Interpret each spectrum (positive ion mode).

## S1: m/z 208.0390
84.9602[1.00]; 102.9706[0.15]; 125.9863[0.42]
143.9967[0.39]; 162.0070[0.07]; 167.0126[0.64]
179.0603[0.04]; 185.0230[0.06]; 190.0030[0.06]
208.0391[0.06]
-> Reads as calcium adduct ion (CaC7H10N3O2+). (p = 0.60). It comes off at 26.3 min.

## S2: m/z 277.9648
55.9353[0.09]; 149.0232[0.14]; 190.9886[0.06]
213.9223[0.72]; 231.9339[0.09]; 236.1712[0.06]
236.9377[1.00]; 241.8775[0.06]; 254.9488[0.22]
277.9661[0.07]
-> Best ion formula, uncertain: C9H6NNaO4PS+. It comes off at 26.3 min.

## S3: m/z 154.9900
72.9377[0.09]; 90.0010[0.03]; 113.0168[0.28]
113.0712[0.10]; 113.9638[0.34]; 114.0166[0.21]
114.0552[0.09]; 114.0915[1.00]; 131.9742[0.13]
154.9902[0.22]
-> Formula: undetermined. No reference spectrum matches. It comes off at 26.3 min.

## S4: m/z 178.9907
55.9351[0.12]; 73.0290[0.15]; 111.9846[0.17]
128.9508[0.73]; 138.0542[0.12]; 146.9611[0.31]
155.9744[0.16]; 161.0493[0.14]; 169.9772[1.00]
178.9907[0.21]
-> Likely inorganic or metal-containing ion. (p = 0.80). It comes off at 26.3 min.

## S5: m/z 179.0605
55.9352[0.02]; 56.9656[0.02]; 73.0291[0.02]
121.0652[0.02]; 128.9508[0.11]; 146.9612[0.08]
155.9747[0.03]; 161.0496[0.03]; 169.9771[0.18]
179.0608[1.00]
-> Mass differences fit H2O to 161.0496. By mass alone: 73.0291 C3H5O2+. Formula: undetermined. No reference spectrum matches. It comes off at 26.3 min.

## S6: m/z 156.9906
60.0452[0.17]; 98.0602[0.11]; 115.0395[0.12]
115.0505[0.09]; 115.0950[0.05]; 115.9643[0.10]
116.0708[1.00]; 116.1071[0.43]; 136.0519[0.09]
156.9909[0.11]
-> Formula: undetermined. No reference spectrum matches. It comes off at 26.3 min.

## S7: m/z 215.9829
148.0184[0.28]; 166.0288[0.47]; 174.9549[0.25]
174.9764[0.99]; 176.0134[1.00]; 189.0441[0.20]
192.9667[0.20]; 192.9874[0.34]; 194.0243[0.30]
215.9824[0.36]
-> Reads as calcium adduct ion (CaC6H5N2O3Na+). (p = 0.71). It comes off at 26.3 min.

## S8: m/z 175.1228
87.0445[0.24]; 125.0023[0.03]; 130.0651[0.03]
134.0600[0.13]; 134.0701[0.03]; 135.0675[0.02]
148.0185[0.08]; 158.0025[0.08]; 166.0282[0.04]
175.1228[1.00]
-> Mass differences fit C2H7N to 130.0651. Best ion formula, uncertain: C11H15N2+. It comes off at 26.3 min.

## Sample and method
Organisms in the study include: Maribacter ulvicola strain DSM 15366, Algoriphagus sp. PR1, Zobellia uliginosa, Labrenzia sp. 011
Study design: Marine bacteria were cultured in marine broth and extracted by solid-phase extraction with stepwise methanol elution (20, 50, 100%). The data are for metabolite profiling of the extracts, with no defined comparison.
Medium: marine broth
Extract: SPE with methanol steps (20, 50, 100%)
Study: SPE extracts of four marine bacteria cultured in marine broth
